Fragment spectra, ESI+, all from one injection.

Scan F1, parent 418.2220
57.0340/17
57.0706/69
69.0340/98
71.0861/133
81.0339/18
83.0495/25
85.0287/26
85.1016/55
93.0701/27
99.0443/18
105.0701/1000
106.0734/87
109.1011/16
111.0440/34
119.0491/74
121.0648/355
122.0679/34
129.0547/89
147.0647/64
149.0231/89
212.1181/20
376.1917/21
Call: Ion formula probably C23H32NO6+. Estimated probability 0.67. Retention 2382 s.
Peak assignments: 57.0706 = C4H9+; 69.0340 = C4H5O+; 71.0861 = C5H11+; 85.1016 = C6H13+; 105.0701 = C8H9+; 119.0491 = C8H7O+; 121.0648 = C8H9O+; 129.0547 = C6H9O3+; 147.0647 = C6H11O4+; 149.0231 = C8H5O3+

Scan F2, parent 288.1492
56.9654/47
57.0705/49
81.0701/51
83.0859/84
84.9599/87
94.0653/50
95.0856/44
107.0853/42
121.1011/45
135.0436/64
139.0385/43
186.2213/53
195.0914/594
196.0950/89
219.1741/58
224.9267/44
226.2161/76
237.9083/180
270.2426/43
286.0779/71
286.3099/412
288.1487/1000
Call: [M+H]+ of C19H17N3; a weak lead is C.I. Basic Red 9, N=C1C=CC(=C(c2ccc(N)cc2)c2ccc(N)cc2)C=C1 or something close to it. Retention 2382 s.

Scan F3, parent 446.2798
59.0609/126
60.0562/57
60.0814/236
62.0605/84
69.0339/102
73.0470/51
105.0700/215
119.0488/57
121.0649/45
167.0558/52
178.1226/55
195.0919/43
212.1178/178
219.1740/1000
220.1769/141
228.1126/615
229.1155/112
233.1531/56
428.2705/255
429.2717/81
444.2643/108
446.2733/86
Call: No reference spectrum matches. Formula candidates: C20H40N5O4S+ (score 0.24, explains 76%). Precursor loses H2O to 428.2705. By mass alone: 119.0488 C8H7O+, 105.0700 C8H9+, 69.0339 C4H5O+, 62.0605 C2H8NO+, 59.0609 C2H7N2+. Retention 2382 s.

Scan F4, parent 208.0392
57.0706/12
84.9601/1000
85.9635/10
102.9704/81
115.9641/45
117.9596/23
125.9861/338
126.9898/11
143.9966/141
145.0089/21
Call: Reads as inorganic or metal-containing ion. Estimated probability 0.80. Retention 2383 s.

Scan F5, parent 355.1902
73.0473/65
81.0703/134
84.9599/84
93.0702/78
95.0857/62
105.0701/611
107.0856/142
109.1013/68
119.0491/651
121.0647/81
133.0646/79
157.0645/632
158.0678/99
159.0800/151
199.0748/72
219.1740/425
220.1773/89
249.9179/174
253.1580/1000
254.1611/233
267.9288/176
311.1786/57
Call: Ion C22H27O4+, likely [M+H]+ of C22H26O4; structure open. Estimated probability 0.84. Retention 2383 s.
Peak assignments: 81.0703 = C6H9+; 93.0702 = C7H9+; 95.0857 = C7H11+; 105.0701 = C8H9+; 107.0856 = C8H11+; 109.1013 = C8H13+; 119.0491 = C8H7O+; 121.0647 = C8H9O+; 133.0646 = C9H9O+; 157.0645 = C11H9O+ (C11H18O3 lost); 159.0800 = C11H11O+ (C11H16O3 lost); 199.0748 = C13H11O2+ (C9H16O2 lost); 219.1740 = C15H23O+ (C7H4O3 lost); 253.1580 = C18H21O+ (C4H6O3 lost)
Structure candidates for C22H26O4 [M+H]+, most likely first: CC(=O)Oc1ccc2c(c1)C=CC1C2CCC2(C)C(OC(C)=O)CCC12 (in silico), p=0.11; something else, p=0.89

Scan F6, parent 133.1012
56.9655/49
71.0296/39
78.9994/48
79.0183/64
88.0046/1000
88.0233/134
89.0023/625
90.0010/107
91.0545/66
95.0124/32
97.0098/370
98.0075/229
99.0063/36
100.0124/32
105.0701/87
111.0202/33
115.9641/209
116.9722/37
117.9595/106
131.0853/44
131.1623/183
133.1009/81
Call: Ion formula probably C10H13+. May be an in-source fragment. Some main peaks are unassigned, so the spectrum may be mixed. Retention 2384 s.

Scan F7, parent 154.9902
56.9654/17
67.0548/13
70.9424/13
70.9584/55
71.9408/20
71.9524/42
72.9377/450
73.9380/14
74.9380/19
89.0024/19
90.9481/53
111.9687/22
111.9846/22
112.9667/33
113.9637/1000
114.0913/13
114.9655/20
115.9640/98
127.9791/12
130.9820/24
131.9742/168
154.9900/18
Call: Reads as inorganic or metal-containing ion. Estimated probability 0.80. Retention 2384 s.

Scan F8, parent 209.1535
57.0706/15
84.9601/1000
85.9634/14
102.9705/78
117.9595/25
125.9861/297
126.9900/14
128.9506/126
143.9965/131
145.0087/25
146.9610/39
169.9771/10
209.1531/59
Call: Ion formula probably C13H21O2+. The call may need more than this one scan. Some main peaks are unassigned, so the spectrum may be mixed. Retention 2385 s.

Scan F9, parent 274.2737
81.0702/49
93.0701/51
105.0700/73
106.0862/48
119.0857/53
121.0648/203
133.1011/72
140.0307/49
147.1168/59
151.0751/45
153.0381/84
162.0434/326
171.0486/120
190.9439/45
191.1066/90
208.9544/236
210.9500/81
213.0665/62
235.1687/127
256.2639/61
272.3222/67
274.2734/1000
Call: Ion C16H36NO2+, likely [M+NH4]+ of C16H32O2; structure open. Retention 2386 s.

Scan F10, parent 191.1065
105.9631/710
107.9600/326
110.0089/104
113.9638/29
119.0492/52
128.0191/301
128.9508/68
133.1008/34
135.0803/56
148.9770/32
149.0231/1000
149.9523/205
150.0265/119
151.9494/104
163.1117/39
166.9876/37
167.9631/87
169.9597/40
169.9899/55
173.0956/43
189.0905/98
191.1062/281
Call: Ion formula probably C12H15O2+. The call may need more than this one scan. Some main peaks are unassigned, so the spectrum may be mixed. Retention 2386 s.

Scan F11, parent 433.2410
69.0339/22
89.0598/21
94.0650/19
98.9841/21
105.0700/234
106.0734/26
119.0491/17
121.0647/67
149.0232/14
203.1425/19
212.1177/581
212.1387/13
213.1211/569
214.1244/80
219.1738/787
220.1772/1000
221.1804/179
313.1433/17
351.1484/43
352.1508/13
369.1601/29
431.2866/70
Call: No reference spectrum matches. Formula: undetermined. By mass alone: 121.0647 C8H9O+, 105.0700 C8H9+. Retention 2386 s.

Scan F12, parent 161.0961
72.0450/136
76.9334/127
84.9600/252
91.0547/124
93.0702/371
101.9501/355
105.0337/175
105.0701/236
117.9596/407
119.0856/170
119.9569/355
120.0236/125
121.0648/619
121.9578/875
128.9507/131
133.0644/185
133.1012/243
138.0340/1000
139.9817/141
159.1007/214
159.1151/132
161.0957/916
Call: Ion formula probably C11H13O+. The call may need more than this one scan. Some main peaks are unassigned, so the spectrum may be mixed. Retention 2387 s.

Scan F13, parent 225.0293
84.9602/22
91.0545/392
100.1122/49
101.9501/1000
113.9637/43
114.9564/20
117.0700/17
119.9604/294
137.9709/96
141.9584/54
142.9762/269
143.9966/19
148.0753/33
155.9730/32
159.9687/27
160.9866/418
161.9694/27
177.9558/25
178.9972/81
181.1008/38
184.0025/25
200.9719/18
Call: Reads as inorganic or metal-containing ion. Estimated probability 0.80. Retention 2387 s.

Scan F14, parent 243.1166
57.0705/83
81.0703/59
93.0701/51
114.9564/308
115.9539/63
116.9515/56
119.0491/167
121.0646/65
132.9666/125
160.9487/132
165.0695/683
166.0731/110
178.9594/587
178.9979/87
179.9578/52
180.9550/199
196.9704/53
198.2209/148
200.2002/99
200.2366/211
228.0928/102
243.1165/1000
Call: Ion formula probably C19H15+. The call may need more than this one scan. Some main peaks are unassigned, so the spectrum may be mixed. Retention 2387 s.

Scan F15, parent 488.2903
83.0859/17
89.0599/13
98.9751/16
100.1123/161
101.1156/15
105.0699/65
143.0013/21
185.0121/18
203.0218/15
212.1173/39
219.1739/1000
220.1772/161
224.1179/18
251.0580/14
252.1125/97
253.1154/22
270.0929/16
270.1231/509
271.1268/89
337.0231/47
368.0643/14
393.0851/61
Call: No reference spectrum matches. Formula: undetermined. By mass alone: 105.0699 C8H9+, 100.1123 C6H14N+. Retention 2388 s.

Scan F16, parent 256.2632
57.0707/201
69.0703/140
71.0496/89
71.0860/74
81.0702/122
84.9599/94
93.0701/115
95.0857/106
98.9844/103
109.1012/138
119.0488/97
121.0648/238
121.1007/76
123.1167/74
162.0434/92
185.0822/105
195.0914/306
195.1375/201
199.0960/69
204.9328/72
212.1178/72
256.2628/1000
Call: Ion formula probably C16H34NO+. Another ion of the same compound would help confirm this. Retention 2388 s.

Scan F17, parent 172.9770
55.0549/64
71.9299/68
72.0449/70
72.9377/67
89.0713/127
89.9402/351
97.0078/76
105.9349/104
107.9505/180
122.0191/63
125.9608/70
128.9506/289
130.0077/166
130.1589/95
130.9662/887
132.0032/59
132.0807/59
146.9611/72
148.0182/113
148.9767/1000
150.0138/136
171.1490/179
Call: Reads as inorganic or metal-containing ion. Estimated probability 0.80. Retention 2388 s.

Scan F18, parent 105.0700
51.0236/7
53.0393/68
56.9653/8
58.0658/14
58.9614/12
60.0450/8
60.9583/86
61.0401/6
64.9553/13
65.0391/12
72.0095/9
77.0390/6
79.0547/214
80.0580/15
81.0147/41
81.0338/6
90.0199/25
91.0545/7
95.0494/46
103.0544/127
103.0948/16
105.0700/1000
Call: Composition C8H9+; not identified further. Retention 2391 s.

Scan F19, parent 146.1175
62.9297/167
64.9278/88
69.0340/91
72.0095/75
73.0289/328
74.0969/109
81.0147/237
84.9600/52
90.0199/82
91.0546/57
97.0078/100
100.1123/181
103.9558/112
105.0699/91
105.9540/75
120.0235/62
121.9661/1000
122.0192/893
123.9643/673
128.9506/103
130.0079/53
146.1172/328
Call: Ion formula probably C7H16NO2+. Some main peaks are unassigned, so the spectrum may be mixed. Retention 2391 s.

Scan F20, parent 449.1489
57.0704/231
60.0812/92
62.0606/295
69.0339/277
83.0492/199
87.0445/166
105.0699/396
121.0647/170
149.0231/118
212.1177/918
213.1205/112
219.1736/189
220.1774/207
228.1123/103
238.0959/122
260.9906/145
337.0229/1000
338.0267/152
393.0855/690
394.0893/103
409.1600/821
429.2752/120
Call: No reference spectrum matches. Formula: undetermined. By mass alone: 149.0231 C8H5O3+, 121.0647 C8H9O+, 105.0699 C8H9+, 87.0445 C4H7O2+, 83.0492 C5H7O+, 69.0339 C4H5O+, 62.0606 C2H8NO+, 60.0812 C3H10N+, 57.0704 C4H9+. Retention 2391 s.

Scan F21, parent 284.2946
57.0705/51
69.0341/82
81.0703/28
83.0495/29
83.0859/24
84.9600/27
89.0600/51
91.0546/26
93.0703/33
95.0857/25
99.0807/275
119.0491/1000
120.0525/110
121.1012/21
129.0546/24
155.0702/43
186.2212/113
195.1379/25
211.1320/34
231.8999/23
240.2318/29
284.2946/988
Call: Ion C18H38NO+, likely [M+H]+ of C18H37NO; structure open. Retention 2392 s.

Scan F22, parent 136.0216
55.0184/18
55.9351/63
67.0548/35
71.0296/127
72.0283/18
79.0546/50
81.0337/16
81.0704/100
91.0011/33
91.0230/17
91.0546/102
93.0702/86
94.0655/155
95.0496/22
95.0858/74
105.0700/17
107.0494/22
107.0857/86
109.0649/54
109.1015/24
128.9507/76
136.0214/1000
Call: Ion formula probably C7H6NS+. The call may need more than this one scan. Retention 2392 s.

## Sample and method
Source: Nelumbo nucifera
Acquired on: Q Exactive
Study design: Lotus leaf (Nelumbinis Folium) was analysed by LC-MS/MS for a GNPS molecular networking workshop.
Material: leaf
Method: Q Exactive
Dataset: Workshop molecular network
